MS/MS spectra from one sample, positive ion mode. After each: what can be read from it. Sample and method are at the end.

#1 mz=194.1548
(58.066, 17%) <C3H8N+ (C9H12O lost)>
(60.045, 20%) <C2H6NO+ (C10H14 lost)>
(89.060, 28%)
(93.070, 26%) <C7H9+ (C5H11NO lost)>
(111.092, 19%)
(112.087, 15%)
(135.044, 19%)
(135.117, 100%) <C10H15+ (C2H5NO lost)>
(136.087, 24%)
(194.154, 63%) <precursor>
Result: Ion C12H20NO+, likely [M+H]+ of C12H19NO; structure open. This scan alone may not settle the call. Retention time: 8.2 min.

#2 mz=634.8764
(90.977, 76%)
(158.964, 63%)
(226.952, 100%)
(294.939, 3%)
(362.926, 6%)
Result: Likely inorganic or metal-containing ion. Retention time: 8.2 min.

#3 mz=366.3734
(50.010, 5%)
(51.924, 5%)
(60.930, 5%)
(107.006, 5%)
(154.943, 6%)
(199.966, 6%)
(241.172, 6%)
(284.295, 88%) <C18H38NO+ (C6H10 lost)>
(285.299, 15%)
(366.373, 100%) <precursor>
Result: The ion is C24H48NO+. This scan alone may not settle the call. Retention time: 7.8 min.
Candidates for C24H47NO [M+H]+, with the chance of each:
22% N-cyclohexyloctadecanamide, CCCCCCCCCCCCCCCCCC(=O)NC1CCCCC1
5% N-cyclohexyl-7-ethyl-2-pentylundecanamide, CCCCCC(CCCCC(CC)CCCC)C(=O)NC1CCCCC1
73% none of these

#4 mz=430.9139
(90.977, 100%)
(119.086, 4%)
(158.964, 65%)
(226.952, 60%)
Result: Probably not a sample metabolite as such: salt cluster ion, C6H6O12Na7+. Retention time: 8.2 min.

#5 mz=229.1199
(95.086, 10%) <C7H11+ (C4H2N6 lost)>
(106.040, 26%) <C5H4N3+ (C6H9N3 lost)>
(122.071, 9%) <C6H8N3+ (C5H5N3 lost)>
(147.067, 65%) <C7H7N4+ (C4H6N2 lost)>
(147.079, 13%) <C8H9N3+•>
(149.082, 11%) <C7H9N4+ (C4H4N2 lost)>
(187.098, 41%) <C10H11N4+ (CH2N2 lost)>
(188.094, 31%) <C9H10N5+ (C2H3N lost)>
(188.106, 100%) <C10H12N4+•>
(229.120, 23%) <precursor>
Result: Best ion formula, uncertain: C11H13N6+. The call may need more than this one scan. Retention time: 7.7 min.

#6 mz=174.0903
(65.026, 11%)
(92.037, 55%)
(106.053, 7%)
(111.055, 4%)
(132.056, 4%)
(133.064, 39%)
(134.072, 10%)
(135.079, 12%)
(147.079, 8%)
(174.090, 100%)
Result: Precursor loses HCN to 147.079. Small ions: 134.072 C7H8N3+, 132.056 C7H6N3+. No formula scored well. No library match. Retention time: 7.6 min.

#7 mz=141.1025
(58.066, 18%) <C3H8N+ (C4H5NO lost)>
(59.061, 14%) <C2H7N2+ (C5H6O lost)>
(60.045, 16%) <C2H6NO+ (C5H7N lost)>
(82.065, 38%) <C5H8N+ (C2H5NO lost)>
(83.086, 22%) <C6H11+ (CH2N2O lost)>
(95.060, 11%) <C5H7N2+ (C2H6O lost)>
(98.071, 14%)
(99.092, 100%) <C5H11N2+ (C2H2O lost)>
(100.112, 40%)
(141.103, 24%) <precursor>
Result: Ion C7H13N2O+, likely [M+H]+ of C7H12N2O; structure open. Retention time: 8.2 min.

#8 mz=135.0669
(68.050, 6%) <C4H6N+ (C2HN3 lost)>
(91.054, 5%)
(93.045, 10%) <C5H5N2+ (CH2N2 lost)>
(94.053, 7%) <C5H6N2+•>
(95.060, 18%) <C5H7N2+ (CN2 lost)>
(96.068, 10%)
(108.056, 5%) <C5H6N3+ (HCN lost)>
(108.068, 3%)
(109.076, 13%)
(135.067, 100%) <precursor>
Result: Ion C6H7N4+, likely [M+H]+ of C6H6N4; structure open. Retention time: 8.3 min.

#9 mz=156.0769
(69.045, 40%) <C3H5N2+ (C3H5NO2 lost)>
(70.065, 11%) <C4H8N+ (C2H2N2O2 lost)>
(72.081, 13%) <C4H10N+ (C2N2O2 lost)>
(87.055, 13%) <C3H7N2O+ (C3H3NO lost)>
(97.076, 23%) <C5H9N2+ (CHNO2 lost)>
(110.071, 100%) <C5H8N3+ (CH2O2 lost)>
(111.092, 18%)
(112.087, 13%) <C5H10N3+ (CO2 lost)>
(114.103, 21%)
(138.103, 17%)
Result: [M+H]+ of C6H9N3O2; best candidate, uncertain: histidine, NC(Cc1c[nH]cn1)C(=O)O. Retention time: 7.9 min.
Candidates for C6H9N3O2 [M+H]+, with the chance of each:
63% histidine, NC(Cc1c[nH]cn1)C(=O)O
37% none of these

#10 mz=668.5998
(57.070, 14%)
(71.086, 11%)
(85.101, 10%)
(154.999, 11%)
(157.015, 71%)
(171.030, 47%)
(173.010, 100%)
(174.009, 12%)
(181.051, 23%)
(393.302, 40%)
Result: Small ions: 85.101 C6H13+, 71.086 C5H11+, 57.070 C4H9+. No formula scored well. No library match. Retention time: 8.0 min.

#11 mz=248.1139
(95.060, 7%) <C5H7N2+ (C6H7N3O2 lost)>
(110.071, 7%) <C5H8N3+ (C6H6N2O2 lost)>
(137.083, 44%) <C6H9N4+ (C5H5NO2 lost)>
(161.082, 100%) <C8H9N4+ (C3H5NO2 lost)>
(165.077, 10%) <C7H9N4O+ (C4H5NO lost)>
(179.093, 69%) <C8H11N4O+ (C3H3NO lost)>
(180.096, 7%)
(202.109, 11%) <C10H12N5+ (CH2O2 lost)>
(207.088, 9%) <C9H11N4O2+ (C2H3N lost)>
(220.119, 23%) <C10H14N5O+ (CO lost)>
Result: Best ion formula, uncertain: C11H14N5O2+. Retention time: 8.0 min.

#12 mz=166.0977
(59.061, 4%) <C2H7N2+ (C6H5NO lost)>
(83.061, 8%) <C4H7N2+ (C4H5NO lost)>
(107.049, 4%) <C7H7O+ (CH5N3 lost)>
(122.072, 4%) <C6H8N3+ (C2H4O lost)>
(124.087, 100%) <C6H10N3+ (C2H2O lost)>
(125.071, 8%) <C6H9N2O+ (C2H3N lost)>
(125.082, 57%)
(148.087, 5%) <C8H10N3+ (H2O lost)>
(150.103, 4%)
(166.098, 30%) <precursor>
Result: Ion C8H12N3O+, likely [M+H]+ of C8H11N3O; structure open. Retention time: 8.2 min.
Candidates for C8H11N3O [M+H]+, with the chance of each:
9% N-(2,5-dimethylpyrimidin-4-yl)acetamide, CC(=O)Nc1nc(C)ncc1C (in silico)
4% CC(=O)Nc1cnc(C)nc1C (in silico)
4% CC(=O)Nc1nc(C)cnc1C (in silico)
83% none of these

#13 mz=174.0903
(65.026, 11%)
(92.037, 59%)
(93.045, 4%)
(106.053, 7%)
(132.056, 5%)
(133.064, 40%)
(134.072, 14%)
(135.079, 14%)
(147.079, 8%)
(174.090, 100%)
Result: Precursor loses HCN to 147.079. Small ions: 134.072 C7H8N3+, 132.056 C7H6N3+. No formula scored well. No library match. Retention time: 8.1 min.

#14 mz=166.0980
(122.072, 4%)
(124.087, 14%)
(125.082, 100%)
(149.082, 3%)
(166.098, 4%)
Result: Best ion formula, uncertain: C8H12N3O+. The call may need more than this one scan. Retention time: 7.7 min.

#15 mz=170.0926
(59.061, 47%) <C2H7N2+ (C5H5NO2 lost)>
(83.061, 49%) <C4H7N2+ (C3H5NO2 lost)>
(85.076, 22%) <C4H9N2+ (C3H3NO2 lost)>
(97.076, 21%) <C5H9N2+ (C2H3NO2 lost)>
(98.071, 20%) <C4H8N3+ (C3H4O2 lost)>
(109.065, 31%)
(110.072, 22%) <C5H8N3+ (C2H4O2 lost)>
(111.092, 52%) <C6H11N2+ (CHNO2 lost)>
(124.087, 100%) <C6H10N3+ (CH2O2 lost)>
(126.103, 19%) <C6H12N3+ (CO2 lost)>
Result: Ion C7H12N3O2+, likely [M+H]+ of C7H11N3O2; structure open. Retention time: 8.0 min.
Candidates, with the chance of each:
6% 1-Methyl-L-histidine, Cn1cnc(CC(N)C(=O)O)c1 as [M+H]+
6% 3-methylhistidine, C[n+]1c[nH]cc1CC(N)C(=O)O as [M+H]+
4% 2-(1H-imidazol-5-ylmethylamino)propanoic acid, CC(NCc1cnc[nH]1)C(=O)O as [M+H]+
84% none of these

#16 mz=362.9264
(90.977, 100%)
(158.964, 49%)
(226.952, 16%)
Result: Probably not a sample metabolite as such: salt cluster ion, C5H5O10Na6+. Retention time: 8.2 min.

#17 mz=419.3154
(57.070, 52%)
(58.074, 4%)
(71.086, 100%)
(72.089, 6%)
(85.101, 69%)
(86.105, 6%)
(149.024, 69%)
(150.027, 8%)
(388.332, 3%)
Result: Candidate ion formulas, none certain: C26H43O4+ 0.83. Top candidate: [M+H]+ of C26H42O4. Under C26H43O4+: fragment formulas: 149.024 C8H5O3+, 85.101 C6H13+, 71.086 C5H11+, 57.070 C4H9+. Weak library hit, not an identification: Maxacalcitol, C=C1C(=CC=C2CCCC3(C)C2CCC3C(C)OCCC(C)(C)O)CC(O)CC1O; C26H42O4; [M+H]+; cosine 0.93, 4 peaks. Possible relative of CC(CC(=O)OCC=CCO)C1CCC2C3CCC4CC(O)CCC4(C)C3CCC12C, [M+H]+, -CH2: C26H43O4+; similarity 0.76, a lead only. Retention time: 7.6 min.

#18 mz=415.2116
(54.017, 3%)
(63.923, 4%)
(91.890, 12%)
(119.086, 100%) <C9H11+>
(120.089, 15%)
(187.833, 5%)
(242.929, 4%)
(247.903, 4%)
Result: Best ion formula, uncertain: C24H31O6+. Retention time: 7.7 min.
Candidates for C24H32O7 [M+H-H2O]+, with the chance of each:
25% Schizandrin, COc1cc2c(c(OC)c1OC)-c1c(cc(OC)c(OC)c1OC)CC(C)(O)C(C)C2
75% none of these

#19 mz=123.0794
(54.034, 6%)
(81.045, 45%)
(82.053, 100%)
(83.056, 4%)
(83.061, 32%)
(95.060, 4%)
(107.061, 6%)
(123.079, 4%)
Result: Small ions: 107.061 C6H7N2+, 83.061 C4H7N2+, 81.045 C4H5N2+, 54.034 C3H4N+. No formula scored well. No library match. Retention time: 7.8 min.

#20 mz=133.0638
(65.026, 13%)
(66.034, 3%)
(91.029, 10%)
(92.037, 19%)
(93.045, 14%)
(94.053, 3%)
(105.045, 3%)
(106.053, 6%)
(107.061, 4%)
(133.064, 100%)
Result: Precursor loses HCN to 106.053. Small ions: 105.045 C6H5N2+, 93.045 C5H5N2+, 91.029 C5H3N2+, 66.034 C4H4N+. No formula scored well. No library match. Retention time: 7.8 min.

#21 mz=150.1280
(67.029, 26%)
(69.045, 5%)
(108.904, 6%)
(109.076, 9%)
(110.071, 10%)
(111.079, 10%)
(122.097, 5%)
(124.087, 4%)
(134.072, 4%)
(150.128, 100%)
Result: Best ion formula, uncertain: C10H16N+. The call may need more than this one scan. Retention time: 8.2 min.

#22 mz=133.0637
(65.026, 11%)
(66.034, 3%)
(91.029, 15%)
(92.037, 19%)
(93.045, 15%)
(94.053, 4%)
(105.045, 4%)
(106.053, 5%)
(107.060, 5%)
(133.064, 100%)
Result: Precursor loses HCN to 106.053. Small ions: 105.045 C6H5N2+, 93.045 C5H5N2+, 91.029 C5H3N2+, 66.034 C4H4N+. No formula scored well. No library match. Retention time: 8.1 min.

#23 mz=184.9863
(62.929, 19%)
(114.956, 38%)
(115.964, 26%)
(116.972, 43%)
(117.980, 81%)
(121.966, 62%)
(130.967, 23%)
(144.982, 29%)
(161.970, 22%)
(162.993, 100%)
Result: Likely inorganic or metal-containing ion. Retention time: 8.2 min.

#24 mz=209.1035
(83.061, 7%) <C4H7N2+ (C5H6N2O2 lost)>
(111.092, 8%) <C6H11N2+ (C3H2N2O2 lost)>
(122.071, 13%) <C6H8N3+ (C3H5NO2 lost)>
(124.087, 11%) <C6H10N3+ (C3H3NO2 lost)>
(125.082, 9%) <C5H9N4+ (C4H4O2 lost)>
(150.066, 14%) <C7H8N3O+ (C2H5NO lost)>
(150.103, 10%) <C8H12N3+ (CHNO2 lost)>
(163.098, 20%) <C8H11N4+ (CH2O2 lost)>
(164.082, 11%) <C8H10N3O+ (CH3NO lost)>
(168.077, 100%) <C7H10N3O2+ (C2H3N lost)>
Result: Best ion formula, uncertain: C9H13N4O2+. Retention time: 8.0 min.

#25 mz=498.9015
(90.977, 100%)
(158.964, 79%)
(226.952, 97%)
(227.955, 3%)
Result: Probably not a sample metabolite as such: salt cluster ion, C7H3O10F6Na6+. Retention time: 8.2 min.

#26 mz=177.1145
(82.053, 20%)
(94.053, 22%) <C5H6N2+•>
(95.060, 34%) <C5H7N2+ (C4H6N2 lost)>
(134.072, 48%) <C7H8N3+ (C2H5N lost)>
(135.079, 100%) <C7H9N3+•>
(136.083, 20%)
(136.087, 35%) <C7H10N3+ (C2H3N lost)>
(137.083, 52%) <C6H9N4+ (C3H4 lost)>
(161.082, 19%) <C8H9N4+ (CH4 lost)>
(177.115, 28%) <precursor>
Result: Best ion formula, uncertain: C9H13N4+. This scan alone may not settle the call. Retention time: 7.8 min.

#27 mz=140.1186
(56.050, 12%) <C3H6N+ (C4H8N2 lost)>
(95.060, 37%) <C5H7N2+ (C2H7N lost)>
(97.076, 20%) <C5H9N2+ (C2H5N lost)>
(98.071, 100%) <C4H8N3+ (C3H6 lost)>
(99.055, 14%)
(99.092, 14%) <C5H11N2+ (C2H3N lost)>
(100.051, 23%)
(122.071, 49%)
(123.092, 21%) <C7H11N2+ (NH3 lost)>
(140.119, 41%) <precursor>
Result: Ion C7H14N3+, likely [M+H]+ of C7H13N3; structure open. Retention time: 8.1 min.

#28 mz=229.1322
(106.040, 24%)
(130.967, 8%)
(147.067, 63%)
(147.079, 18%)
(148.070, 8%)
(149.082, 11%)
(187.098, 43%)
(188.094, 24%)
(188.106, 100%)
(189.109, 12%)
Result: No formula scored well. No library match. Retention time: 7.7 min.

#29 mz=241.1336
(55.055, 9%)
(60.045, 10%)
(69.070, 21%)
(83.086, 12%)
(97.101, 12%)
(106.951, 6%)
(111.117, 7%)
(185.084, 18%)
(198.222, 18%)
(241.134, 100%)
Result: Small ions: 111.117 C8H15+, 97.101 C7H13+, 83.086 C6H11+, 69.070 C5H9+, 60.045 C2H6NO+, 55.055 C4H7+. No formula scored well. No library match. Retention time: 8.2 min.

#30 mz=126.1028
(59.061, 22%) <C2H7N2+ (C4H5N lost)>
(68.050, 24%) <C4H6N+ (C2H6N2 lost)>
(70.065, 24%) <C4H8N+ (C2H4N2 lost)>
(82.065, 15%) <C5H8N+ (CH4N2 lost)>
(83.061, 21%) <C4H7N2+ (C2H5N lost)>
(84.081, 16%) <C5H10N+ (CH2N2 lost)>
(85.076, 40%) <C4H9N2+ (C2H3N lost)>
(109.076, 33%) <C6H9N2+ (NH3 lost)>
(111.092, 52%)
(126.103, 100%) <precursor>
Result: The ion is C6H12N3+. Retention time: 7.8 min.

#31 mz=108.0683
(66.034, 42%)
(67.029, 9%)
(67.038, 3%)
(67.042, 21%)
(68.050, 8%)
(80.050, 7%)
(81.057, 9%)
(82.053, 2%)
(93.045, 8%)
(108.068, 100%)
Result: Precursor loses HCN to 81.057. Small ions: 93.045 C5H5N2+, 80.050 C5H6N+, 68.050 C4H6N+, 67.029 C3H3N2+, 66.034 C4H4N+. No formula scored well. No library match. Retention time: 8.1 min.

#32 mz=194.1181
(58.066, 17%) <C3H8N+ (C8H8O2 lost)>
(60.045, 9%) <C2H6NO+ (C9H10O lost)>
(89.060, 6%)
(93.070, 10%) <C7H9+ (C4H7NO2 lost)>
(107.086, 6%) <C8H11+ (C3H5NO2 lost)>
(135.044, 49%) <C8H7O2+ (C3H9N lost)>
(135.117, 39%) <C10H15+ (CHNO2 lost)>
(136.048, 4%)
(152.143, 6%)
(194.118, 100%) <precursor>
Result: Best ion formula, uncertain: C11H16NO2+. Retention time: 8.2 min.
Candidates, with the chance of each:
30% (3-carboxyphenyl)methyl-trimethylazanium, C[N+](C)(C)Cc1cccc(C(=O)O)c1 as [M]+
17% (4-carboxyphenyl)methyl-trimethylazanium, C[N+](C)(C)Cc1ccc(C(=O)O)cc1 as [M]+
7% 1,3-Benzodioxolylbutanamine, CCC(N)Cc1ccc2c(c1)OCO2 as [M+H]+
46% none of these

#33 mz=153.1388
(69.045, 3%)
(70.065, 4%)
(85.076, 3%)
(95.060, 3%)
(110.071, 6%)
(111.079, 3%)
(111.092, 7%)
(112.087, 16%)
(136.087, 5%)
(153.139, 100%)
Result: The ion is C9H17N2+. Retention time: 8.2 min.

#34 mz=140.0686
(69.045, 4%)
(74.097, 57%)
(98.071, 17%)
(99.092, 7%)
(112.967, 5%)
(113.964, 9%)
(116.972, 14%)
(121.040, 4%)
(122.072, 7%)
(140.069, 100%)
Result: Small ions: 98.071 C4H8N3+, 69.045 C3H5N2+. No formula scored well. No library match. Retention time: 8.3 min.
